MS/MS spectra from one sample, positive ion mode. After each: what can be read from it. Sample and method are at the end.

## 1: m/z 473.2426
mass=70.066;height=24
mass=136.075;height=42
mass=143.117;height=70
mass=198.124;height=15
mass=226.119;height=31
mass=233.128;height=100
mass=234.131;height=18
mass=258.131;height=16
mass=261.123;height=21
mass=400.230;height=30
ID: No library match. No formula scored well. Fragments with one fitting formula: 70.066 C4H8N+. tR 179 s.

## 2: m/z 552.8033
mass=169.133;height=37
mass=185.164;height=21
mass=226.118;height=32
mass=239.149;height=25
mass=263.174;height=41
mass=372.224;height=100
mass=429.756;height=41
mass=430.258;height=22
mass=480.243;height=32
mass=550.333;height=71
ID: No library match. No formula scored well. tR 190 s.

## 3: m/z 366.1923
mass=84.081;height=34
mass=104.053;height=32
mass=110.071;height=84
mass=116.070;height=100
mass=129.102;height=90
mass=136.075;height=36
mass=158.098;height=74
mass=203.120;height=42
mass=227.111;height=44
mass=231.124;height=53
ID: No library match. No formula scored well. Fragments with one fitting formula: 116.070 C5H10NO2+, 110.071 C5H8N3+, 84.081 C5H10N+. tR 189 s.

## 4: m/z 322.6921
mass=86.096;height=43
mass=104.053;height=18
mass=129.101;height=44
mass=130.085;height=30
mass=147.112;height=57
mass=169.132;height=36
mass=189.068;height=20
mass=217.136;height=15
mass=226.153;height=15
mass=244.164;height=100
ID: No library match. No formula scored well. Fragments with one fitting formula: 86.096 C5H12N+. tR 195 s.

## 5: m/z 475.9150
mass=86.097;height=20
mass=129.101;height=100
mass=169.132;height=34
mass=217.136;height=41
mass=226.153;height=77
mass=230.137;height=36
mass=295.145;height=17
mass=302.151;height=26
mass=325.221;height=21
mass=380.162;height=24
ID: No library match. No formula scored well. Fragments with one fitting formula: 86.097 C5H12N+. tR 200 s.

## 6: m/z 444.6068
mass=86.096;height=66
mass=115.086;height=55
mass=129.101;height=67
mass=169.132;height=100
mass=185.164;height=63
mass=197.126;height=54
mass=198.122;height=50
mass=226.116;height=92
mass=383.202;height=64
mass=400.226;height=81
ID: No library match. No formula scored well. Fragments with one fitting formula: 115.086 C5H11N2O+, 86.096 C5H12N+. tR 205 s.

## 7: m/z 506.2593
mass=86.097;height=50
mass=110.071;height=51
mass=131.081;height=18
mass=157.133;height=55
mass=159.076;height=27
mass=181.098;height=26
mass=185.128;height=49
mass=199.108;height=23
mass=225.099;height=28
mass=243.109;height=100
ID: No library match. No formula scored well. Fragments with one fitting formula: 159.076 C6H11N2O3+, 157.133 C8H17N2O+, 131.081 C5H11N2O2+, 110.071 C5H8N3+, 86.097 C5H12N+. tR 173 s.

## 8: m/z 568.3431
mass=169.131;height=12
mass=197.128;height=11 "C10H17N2O2+"
mass=198.121;height=12
mass=226.118;height=36 "C10H16N3O3+"
mass=257.160;height=12
mass=258.142;height=16 "C6H20N5O6+"
mass=275.171;height=14 "C11H23N4O4+"
mass=372.223;height=100 "C16H30N5O5+ (loss of C10H16N2O2)"
mass=373.228;height=20
mass=568.347;height=21 "precursor"
ID: [M+H]+ of C26H45N7O7; probably CC(C)C(NC(=O)C1CCCN1)C(=O)N1CCCC1C(=O)NC(CCC(N)=O)C(=O)NC(CCCCN)C(=O)O or a near isomer. Class: Polypeptides. Estimated probability 0.74. tR 195 s.
Candidates for C26H45N7O7 [M+H]+, with the chance of each: 74% CC(C)C(NC(=O)C1CCCN1)C(=O)N1CCCC1C(=O)NC(CCC(N)=O)C(=O)NC(CCCCN)C(=O)O | 26% other

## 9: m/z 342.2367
mass=70.066;height=8 "C4H8N+"
mass=86.096;height=100 "C5H12N+"
mass=116.070;height=91 "C5H10NO2+"
mass=117.072;height=7
mass=120.079;height=6
mass=129.101;height=6
mass=199.179;height=53
mass=227.174;height=8 "C12H23N2O2+ (loss of C5H9NO2)"
mass=229.153;height=21
mass=272.170;height=7
ID: Tentatively Ile-Ile-Pro, CCC(C)C(N)C(=O)NC(C(=O)N1CCCC1C(=O)O)C(C)CC or a related isomer (C17H31N3O4, [M+H]+). Class: Carboxylic acids and derivatives. Estimated probability 0.52. tR 198 s.
Candidates for C17H31N3O4 [M+H]+, with the chance of each: 25% Ile-Ile-Pro, CCC(C)C(N)C(=O)NC(C(=O)N1CCCC1C(=O)O)C(C)CC | 8% Ile-Leu-Pro, CCC(C)C(N)C(=O)NC(CC(C)C)C(=O)N1CCCC1C(=O)O | 5% Leu-Ile-Pro, CCC(C)C(NC(=O)C(N)CC(C)C)C(=O)N1CCCC1C(=O)O | 5% Leu-Leu-Pro, CC(C)CC(N)C(=O)NC(CC(C)C)C(=O)N1CCCC1C(=O)O | 57% other

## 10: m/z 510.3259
mass=70.066;height=3
mass=116.069;height=9
mass=169.132;height=3
mass=171.148;height=24
mass=197.126;height=5
mass=199.143;height=27
mass=200.145;height=4
mass=213.122;height=100 "C8H15N5O2+•"
mass=214.125;height=14
mass=312.190;height=3
ID: [M+H]+ of C25H43N5O6; probably CC(C)C(N)C(=O)NC(C(=O)NC(C(=O)N1CCCC1C(=O)N1CCCC1C(=O)O)C(C)C)C(C)C or a near isomer. Class: Polypeptides. Estimated probability 0.78. tR 198 s.
Candidates for C25H43N5O6 [M+H]+, with the chance of each: 78% CC(C)C(N)C(=O)NC(C(=O)NC(C(=O)N1CCCC1C(=O)N1CCCC1C(=O)O)C(C)C)C(C)C | 22% other

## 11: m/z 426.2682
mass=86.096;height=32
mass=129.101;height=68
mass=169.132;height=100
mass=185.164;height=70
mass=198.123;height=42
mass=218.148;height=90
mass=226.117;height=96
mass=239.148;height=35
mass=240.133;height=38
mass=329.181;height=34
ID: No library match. No formula scored well. Fragments with one fitting formula: 86.096 C5H12N+. tR 202 s.

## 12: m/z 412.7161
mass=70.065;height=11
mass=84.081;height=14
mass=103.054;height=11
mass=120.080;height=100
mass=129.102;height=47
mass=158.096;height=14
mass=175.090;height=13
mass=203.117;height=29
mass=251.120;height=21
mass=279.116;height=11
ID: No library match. No formula scored well. Fragments with one fitting formula: 158.096 C11H12N+, 103.054 C8H7+, 84.081 C5H10N+, 70.065 C4H8N+. tR 193 s.

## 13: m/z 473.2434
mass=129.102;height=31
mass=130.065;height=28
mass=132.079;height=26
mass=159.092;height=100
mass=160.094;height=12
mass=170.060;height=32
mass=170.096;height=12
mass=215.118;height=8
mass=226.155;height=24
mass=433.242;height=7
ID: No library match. No formula scored well. Fragments with one fitting formula: 170.096 C12H12N+, 159.092 C10H11N2+, 130.065 C9H8N+. tR 171 s.

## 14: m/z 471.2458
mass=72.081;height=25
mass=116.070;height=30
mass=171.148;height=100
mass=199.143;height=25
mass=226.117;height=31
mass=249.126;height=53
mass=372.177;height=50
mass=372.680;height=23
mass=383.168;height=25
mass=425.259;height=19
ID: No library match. No formula scored well. Fragments with one fitting formula: 116.070 C5H10NO2+, 72.081 C4H10N+. tR 190 s.

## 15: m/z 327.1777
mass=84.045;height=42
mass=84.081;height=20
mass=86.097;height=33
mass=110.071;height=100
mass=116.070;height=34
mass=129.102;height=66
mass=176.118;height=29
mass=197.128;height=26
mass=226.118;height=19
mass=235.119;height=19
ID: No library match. Candidate ion formulas, none certain: C13H23N6O4+ 0.14. Fragments with one fitting formula: 116.070 C5H10NO2+, 110.071 C5H8N3+, 86.097 C5H12N+, 84.081 C5H10N+, 84.045 C4H6NO+. tR 187 s.

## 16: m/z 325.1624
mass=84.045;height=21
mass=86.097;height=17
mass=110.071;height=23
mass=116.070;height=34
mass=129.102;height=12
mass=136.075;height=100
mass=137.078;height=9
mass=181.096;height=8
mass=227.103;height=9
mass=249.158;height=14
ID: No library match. No formula scored well. Fragments with one fitting formula: 116.070 C5H10NO2+, 110.071 C5H8N3+, 86.097 C5H12N+, 84.045 C4H6NO+. tR 184 s.

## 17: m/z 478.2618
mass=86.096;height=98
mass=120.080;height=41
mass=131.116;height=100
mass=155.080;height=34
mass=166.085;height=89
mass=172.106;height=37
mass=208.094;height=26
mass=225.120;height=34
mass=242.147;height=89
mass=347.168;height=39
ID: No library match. No formula scored well. Fragments with one fitting formula: 86.096 C5H12N+. tR 213 s.

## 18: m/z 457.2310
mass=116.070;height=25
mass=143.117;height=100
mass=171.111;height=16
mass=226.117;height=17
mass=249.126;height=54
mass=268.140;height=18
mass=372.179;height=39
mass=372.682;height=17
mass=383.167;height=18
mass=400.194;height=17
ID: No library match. No formula scored well. Fragments with one fitting formula: 116.070 C5H10NO2+. tR 182 s.

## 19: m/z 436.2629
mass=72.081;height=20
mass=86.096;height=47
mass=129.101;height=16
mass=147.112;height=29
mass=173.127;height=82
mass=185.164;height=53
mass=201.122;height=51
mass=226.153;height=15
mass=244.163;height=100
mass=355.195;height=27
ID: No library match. No formula scored well. Fragments with one fitting formula: 86.096 C5H12N+, 72.081 C4H10N+. tR 203 s.

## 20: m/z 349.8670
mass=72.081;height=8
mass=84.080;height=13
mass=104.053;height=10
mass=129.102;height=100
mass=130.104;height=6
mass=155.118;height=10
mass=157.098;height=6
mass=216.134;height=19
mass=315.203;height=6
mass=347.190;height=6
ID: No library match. No formula scored well. Fragments with one fitting formula: 84.080 C5H10N+, 72.081 C4H10N+. tR 179 s.

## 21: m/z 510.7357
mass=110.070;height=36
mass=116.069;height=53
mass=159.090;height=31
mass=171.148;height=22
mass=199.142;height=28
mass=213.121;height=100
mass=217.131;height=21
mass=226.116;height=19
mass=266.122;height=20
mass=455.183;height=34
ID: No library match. No formula scored well. tR 206 s.

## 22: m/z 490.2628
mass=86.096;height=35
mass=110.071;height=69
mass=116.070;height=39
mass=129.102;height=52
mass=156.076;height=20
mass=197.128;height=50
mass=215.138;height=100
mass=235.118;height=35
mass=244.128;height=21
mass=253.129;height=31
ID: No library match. No formula scored well. Fragments with one fitting formula: 156.076 C6H10N3O2+, 116.070 C5H10NO2+, 110.071 C5H8N3+, 86.096 C5H12N+. tR 189 s.

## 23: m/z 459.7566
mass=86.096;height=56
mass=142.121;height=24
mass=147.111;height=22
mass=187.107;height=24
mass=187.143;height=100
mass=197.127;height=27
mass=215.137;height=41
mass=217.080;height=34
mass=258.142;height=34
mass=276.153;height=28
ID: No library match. No formula scored well. Fragments with one fitting formula: 86.096 C5H12N+. tR 214 s.

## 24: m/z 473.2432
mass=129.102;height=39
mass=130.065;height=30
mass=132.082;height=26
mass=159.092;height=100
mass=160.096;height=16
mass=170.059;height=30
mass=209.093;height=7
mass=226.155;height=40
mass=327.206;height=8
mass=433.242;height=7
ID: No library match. No formula scored well. Fragments with one fitting formula: 159.092 C10H11N2+, 132.082 C9H10N+, 130.065 C9H8N+, 129.102 C6H13N2O+. tR 172 s.

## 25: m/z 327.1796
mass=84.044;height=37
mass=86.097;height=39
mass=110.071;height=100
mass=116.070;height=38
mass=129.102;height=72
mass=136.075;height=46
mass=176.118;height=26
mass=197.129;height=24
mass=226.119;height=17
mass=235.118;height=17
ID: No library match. No formula scored well. Fragments with one fitting formula: 116.070 C5H10NO2+, 110.071 C5H8N3+, 86.097 C5H12N+, 84.044 C4H6NO+. tR 185 s.

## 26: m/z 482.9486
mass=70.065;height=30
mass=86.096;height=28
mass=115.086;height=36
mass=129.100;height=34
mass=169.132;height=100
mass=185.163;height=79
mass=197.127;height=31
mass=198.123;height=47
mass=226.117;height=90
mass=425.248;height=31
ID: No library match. No formula scored well. Fragments with one fitting formula: 115.086 C5H11N2O+, 86.096 C5H12N+, 70.065 C4H8N+. tR 204 s.

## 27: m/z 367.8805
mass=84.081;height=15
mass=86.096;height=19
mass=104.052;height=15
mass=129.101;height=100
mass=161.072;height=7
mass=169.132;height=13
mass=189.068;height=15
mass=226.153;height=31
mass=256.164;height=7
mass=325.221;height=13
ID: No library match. No formula scored well. Fragments with one fitting formula: 86.096 C5H12N+, 84.081 C5H10N+. tR 201 s.

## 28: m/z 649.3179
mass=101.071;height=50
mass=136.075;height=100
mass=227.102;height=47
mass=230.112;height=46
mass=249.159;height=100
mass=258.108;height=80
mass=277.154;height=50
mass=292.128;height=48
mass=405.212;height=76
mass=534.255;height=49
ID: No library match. No formula scored well. Fragments with one fitting formula: 101.071 C4H9N2O+. tR 185 s.

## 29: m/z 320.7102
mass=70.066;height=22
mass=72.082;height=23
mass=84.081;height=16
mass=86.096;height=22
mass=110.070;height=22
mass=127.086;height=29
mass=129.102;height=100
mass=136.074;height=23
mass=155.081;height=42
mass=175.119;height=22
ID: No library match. No formula scored well. Fragments with one fitting formula: 86.096 C5H12N+, 84.081 C5H10N+, 70.066 C4H8N+. tR 184 s.

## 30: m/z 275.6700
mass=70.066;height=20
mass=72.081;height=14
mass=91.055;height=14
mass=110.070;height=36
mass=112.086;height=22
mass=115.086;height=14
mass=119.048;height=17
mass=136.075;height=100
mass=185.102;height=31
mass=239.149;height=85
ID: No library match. No formula scored well. Fragments with one fitting formula: 72.081 C4H10N+, 70.066 C4H8N+. tR 193 s.

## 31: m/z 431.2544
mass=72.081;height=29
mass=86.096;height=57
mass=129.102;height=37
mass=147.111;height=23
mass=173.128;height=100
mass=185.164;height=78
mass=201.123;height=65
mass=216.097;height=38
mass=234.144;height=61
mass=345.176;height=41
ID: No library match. No formula scored well. Fragments with one fitting formula: 86.096 C5H12N+, 72.081 C4H10N+. tR 190 s.

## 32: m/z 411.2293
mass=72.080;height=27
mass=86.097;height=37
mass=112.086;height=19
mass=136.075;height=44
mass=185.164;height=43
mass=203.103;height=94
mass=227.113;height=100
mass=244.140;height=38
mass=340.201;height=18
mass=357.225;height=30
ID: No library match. No formula scored well. Fragments with one fitting formula: 86.097 C5H12N+, 72.080 C4H10N+. tR 175 s.

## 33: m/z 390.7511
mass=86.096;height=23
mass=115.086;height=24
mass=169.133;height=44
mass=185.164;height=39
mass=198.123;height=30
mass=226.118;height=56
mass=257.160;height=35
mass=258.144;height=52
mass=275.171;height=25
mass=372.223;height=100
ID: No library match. No formula scored well. Fragments with one fitting formula: 115.086 C5H11N2O+, 86.096 C5H12N+. tR 193 s.

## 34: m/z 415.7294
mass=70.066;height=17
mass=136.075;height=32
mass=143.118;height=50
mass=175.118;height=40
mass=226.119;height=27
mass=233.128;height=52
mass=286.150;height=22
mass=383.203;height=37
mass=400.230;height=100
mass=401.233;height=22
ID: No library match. No formula scored well. tR 177 s.

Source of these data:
Source given for the study: food metagenome
Instrument: maXis
Preparation in this study: Ethanol extraction of food samples; C18 reversed-phase UHPLC on a Bruker maXis Impact, positive-mode LC-MS/MS.
Run details: food group: Infant_formula_NFS; material: Formula (go max); method: C18 RP-UHPLC, positive mode, maXis Impact; extract: ethanol
Study: GFOP - Food - Plate15 grain
Keywords: Global FoodOmics, GFOP, food, grain, metabolome, microbiome
